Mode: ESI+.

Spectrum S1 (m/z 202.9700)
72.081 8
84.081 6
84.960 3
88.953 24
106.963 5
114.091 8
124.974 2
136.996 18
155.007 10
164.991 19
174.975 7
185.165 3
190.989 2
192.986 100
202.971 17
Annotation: No confident formula. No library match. tR 0.2 min.

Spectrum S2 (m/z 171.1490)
56.965 2
72.045 3
84.081 3
84.960 7
100.076 100 C5H10NO+ (loss of C4H9N)
143.103 6
161.114 7
171.149 64 C9H19N2O+ (precursor)
Annotation: Composition C9H19N2O+; not identified further. This scan alone may not settle the call. (p = 0.98). tR 0.2 min.

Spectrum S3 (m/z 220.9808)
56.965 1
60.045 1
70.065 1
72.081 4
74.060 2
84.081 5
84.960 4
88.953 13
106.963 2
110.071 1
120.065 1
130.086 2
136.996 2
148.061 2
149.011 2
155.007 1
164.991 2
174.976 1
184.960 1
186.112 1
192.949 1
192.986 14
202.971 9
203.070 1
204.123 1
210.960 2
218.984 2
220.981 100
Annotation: Precursor loses H2O to 202.971, CO to 192.986, C2H4 to 192.949. No confident formula. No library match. tR 0.3 min.

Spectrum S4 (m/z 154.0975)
95.060 100 C5H7N2+ (*CCc1c[nH]cn1)
112.087 32 C5H10N3+ (loss of C2H2O)
136.087 26 C7H10N3+ (loss of H2O)
154.097 42 C7H12N3O+ (precursor)
Annotation: Likely N-Acetylhistamine, CC(=O)NCCc1c[nH]cn1 (C7H11N3O, [M+H]+). (p = 0.88). tR 0.3 min.
Candidates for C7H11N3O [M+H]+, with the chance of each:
  88% N-Acetylhistamine, CC(=O)NCCc1c[nH]cn1
  12% other

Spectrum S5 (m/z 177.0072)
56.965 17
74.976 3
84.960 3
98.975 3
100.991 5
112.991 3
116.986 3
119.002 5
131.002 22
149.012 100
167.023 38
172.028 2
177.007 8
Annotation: Likely calcium adduct ion: CaC4H9O5+. (p = 0.97). tR 0.3 min.

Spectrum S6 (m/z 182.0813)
87.044 3
91.054 6 C7H7+ benzyl/tropylium
95.049 2
95.060 8
96.044 3
100.024 13
109.076 5
112.087 2
113.008 2
118.035 7
119.049 21 C8H7O+ (loss of CH5NO2)
123.044 33 C7H7O2+ (loss of C2H5NO)
131.019 38
133.035 5
136.024 3
136.076 100 C8H10NO+ tyrosine immonium
147.044 20 C9H7O2+ (loss of H2O + NH3)
149.030 16
154.035 70
154.071 2
156.051 6
159.014 4
164.118 2
165.055 42 C9H9O3+ (loss of NH3)
172.045 18
174.061 2
177.024 25
182.081 10 C9H12NO3+ (precursor)
Annotation: Likely Tyrosine, NC(Cc1ccc(O)cc1)C(=O)O (C9H11NO3, [M+H]+). (p = 0.81). tR 0.3 min.
Candidates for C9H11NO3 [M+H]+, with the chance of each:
  81% Tyrosine, NC(Cc1ccc(O)cc1)C(=O)O
  19% other

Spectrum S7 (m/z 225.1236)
70.065 4
82.065 4 C5H8N+
84.081 28 C5H10N+
86.097 2
96.044 4 C5H6NO+
110.071 5
112.087 2
122.024 8 C6H4NO2+
130.086 13 C6H12NO2+ (loss of C5H5NO)
165.114 2
166.050 100 C8H8NO3+ (loss of C3H9N)
166.097 4
186.968 3
202.038 2
208.119 3
216.987 2
219.985 2
225.123 32 C11H17N2O3+ (precursor)
Annotation: C11H17N2O3+; most likely C11H16N2O3 as [M+H]+. No structure assigned. (p = 0.77). tR 0.3 min.

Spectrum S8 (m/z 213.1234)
56.965 3
70.065 30 C4H8N+
72.081 3 C4H10N+
83.060 3 C4H7N2+
84.044 7 C4H6NO+
84.081 31 C5H10N+
84.960 3
86.096 6 C5H12N+
110.071 25
112.967 4
113.008 3
116.070 4 C5H10NO2+ (loss of C5H7NO)
123.092 32 C7H11N2+ (loss of C3H6O3)
125.071 5 C6H9N2O+ (loss of C4H8O2)
130.049 5 C5H8NO3+ (loss of C5H9N)
131.019 27
149.029 8
153.102 4 C8H13N2O+ (loss of C2H4O2)
156.077 6
167.081 4 C8H11N2O2+ (loss of C2H6O)
167.118 9 C9H15N2O+ (loss of CH2O2)
185.029 9
195.077 3
195.111 8
196.061 9
203.039 6
204.970 4
213.123 100 C10H17N2O3+ (precursor)
Annotation: [M+H]+ of C10H16N2O3; a weak lead is Pro-Pro, O=C(O)C1CCCN1C(=O)C1CCCN1 or something close to it. (p = 0.53). tR 0.4 min.
Candidates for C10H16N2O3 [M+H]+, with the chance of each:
  53% Pro-Pro, O=C(O)C1CCCN1C(=O)C1CCCN1
  47% other

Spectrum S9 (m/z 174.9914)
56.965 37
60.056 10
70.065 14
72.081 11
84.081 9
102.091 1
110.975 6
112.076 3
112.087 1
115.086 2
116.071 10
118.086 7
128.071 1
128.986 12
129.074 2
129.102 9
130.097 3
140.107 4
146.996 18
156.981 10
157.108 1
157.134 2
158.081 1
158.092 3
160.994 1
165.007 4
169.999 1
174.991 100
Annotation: Likely calcium adduct ion: CaC4H7O5+. (p = 0.52). tR 0.4 min.

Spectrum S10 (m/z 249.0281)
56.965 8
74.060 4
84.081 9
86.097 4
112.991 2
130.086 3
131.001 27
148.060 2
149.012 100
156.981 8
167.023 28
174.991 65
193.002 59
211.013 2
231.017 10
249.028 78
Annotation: Likely metal adduct ion. (p = 0.68). tR 0.4 min.

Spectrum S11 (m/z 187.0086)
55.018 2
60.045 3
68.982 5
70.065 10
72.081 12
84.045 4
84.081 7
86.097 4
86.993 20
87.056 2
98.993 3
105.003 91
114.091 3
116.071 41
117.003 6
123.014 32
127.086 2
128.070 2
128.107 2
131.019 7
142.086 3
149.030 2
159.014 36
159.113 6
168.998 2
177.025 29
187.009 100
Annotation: Precursor loses CO to 159.014. No confident formula. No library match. tR 0.4 min.

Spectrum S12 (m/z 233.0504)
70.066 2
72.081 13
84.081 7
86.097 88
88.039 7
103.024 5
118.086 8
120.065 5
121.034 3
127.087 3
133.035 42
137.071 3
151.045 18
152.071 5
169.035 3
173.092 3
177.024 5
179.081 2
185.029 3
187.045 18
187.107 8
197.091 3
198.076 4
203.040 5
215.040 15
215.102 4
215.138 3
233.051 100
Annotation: Precursor loses H2O to 215.040, CH2O2 to 187.045. No confident formula. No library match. tR 0.4 min.

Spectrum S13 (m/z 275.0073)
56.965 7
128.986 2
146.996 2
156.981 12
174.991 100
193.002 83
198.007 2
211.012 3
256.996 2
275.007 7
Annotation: Likely metal adduct ion. (p = 0.89). tR 0.4 min.

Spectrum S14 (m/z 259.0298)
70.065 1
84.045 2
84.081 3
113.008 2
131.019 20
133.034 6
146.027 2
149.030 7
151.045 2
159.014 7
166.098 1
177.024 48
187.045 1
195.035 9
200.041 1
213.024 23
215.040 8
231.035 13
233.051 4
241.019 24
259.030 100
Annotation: Precursor loses H2O to 241.019, CO to 231.035, CO2 to 215.040, CH2O2 to 213.024. Formula candidates: C10H12ClN2O2S+, score 0.87; C9H12N2O3PS+, score 0.12. Top candidate: [M+H]+ of C10H11ClN2O2S. Under C10H12ClN2O2S+: main product ions: 241.019 C10H10ClN2OS+, 231.035 C9H12ClN2OS+, 215.040 C9H12ClN2S+, 213.024 C9H10ClN2S+, 177.024 C6H10ClN2S+, 84.081 C5H10N+. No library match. tR 0.4 min.

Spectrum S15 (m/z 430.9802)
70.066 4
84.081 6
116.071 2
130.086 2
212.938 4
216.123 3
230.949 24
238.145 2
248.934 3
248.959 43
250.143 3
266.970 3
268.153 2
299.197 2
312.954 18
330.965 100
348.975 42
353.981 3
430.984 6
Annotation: Likely inorganic or metal-containing ion. (p = 0.80). tR 0.4 min.

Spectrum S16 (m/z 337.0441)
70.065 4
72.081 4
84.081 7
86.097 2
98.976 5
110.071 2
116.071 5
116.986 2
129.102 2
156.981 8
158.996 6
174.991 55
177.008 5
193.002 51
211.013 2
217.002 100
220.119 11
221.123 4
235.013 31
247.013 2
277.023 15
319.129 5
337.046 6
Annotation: Likely metal adduct ion. (p = 0.84). tR 0.4 min.

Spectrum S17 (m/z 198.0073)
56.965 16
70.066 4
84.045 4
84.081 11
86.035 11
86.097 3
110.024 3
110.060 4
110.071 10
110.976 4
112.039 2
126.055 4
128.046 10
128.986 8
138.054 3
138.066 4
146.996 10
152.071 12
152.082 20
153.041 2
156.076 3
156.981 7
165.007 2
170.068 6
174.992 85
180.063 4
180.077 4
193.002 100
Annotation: Likely metal adduct ion. (p = 0.59). tR 0.4 min.

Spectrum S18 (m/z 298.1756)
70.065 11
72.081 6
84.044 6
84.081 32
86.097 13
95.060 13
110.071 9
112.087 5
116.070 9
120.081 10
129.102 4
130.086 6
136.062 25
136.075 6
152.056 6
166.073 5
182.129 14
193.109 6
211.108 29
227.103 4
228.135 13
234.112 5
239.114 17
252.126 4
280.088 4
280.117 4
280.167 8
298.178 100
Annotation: Low-mass fragments fit 136.075 C8H10NO+, 136.062 C5H6N5+, 130.086 C6H12NO2+, 129.102 C6H13N2O+, 120.081 C8H10N+, 116.070 C5H10NO2+, 112.087 C5H10N3+, 110.071 C5H8N3+, 95.060 C5H7N2+, 86.097 C5H12N+, 84.081 C5H10N+, 84.044 C4H6NO+, 72.081 C4H10N+, 70.065 C4H8N+. No confident formula. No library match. tR 0.5 min.

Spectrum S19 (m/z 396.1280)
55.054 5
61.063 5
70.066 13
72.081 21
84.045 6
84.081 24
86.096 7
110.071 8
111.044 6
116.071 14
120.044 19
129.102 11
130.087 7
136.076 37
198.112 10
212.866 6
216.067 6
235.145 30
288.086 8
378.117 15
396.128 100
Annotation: Precursor loses H2O to 378.117. Formula candidates: C12H23N5O8P+, score 0.53; C17H19N5NaO5+, score 0.18. Top candidate: [M+H]+ of C12H22N5O8P. Under C12H23N5O8P+: main product ions: 378.117 C12H21N5O7P+, 288.086 C9H15N5O4P+, 130.087 C6H12NO2+, 129.102 C6H13N2O+, 116.071 C5H10NO2+, 111.044 C6H7O2+, 110.071 C5H8N3+, 86.096 C5H12N+, 84.081 C5H10N+, 84.045 C4H6NO+, 72.081 C4H10N+, 70.066 C4H8N+, 55.054 C4H7+. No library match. tR 0.5 min.

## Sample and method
Species: Homo sapiens
Acquired on: Q Exactive
Treatment: Rox diet
Time: day 0 of diet
Clinical group: rheumatoid arthritis
Material: feces
Data set: Pilot Data - Human Rheumatoid arthritis
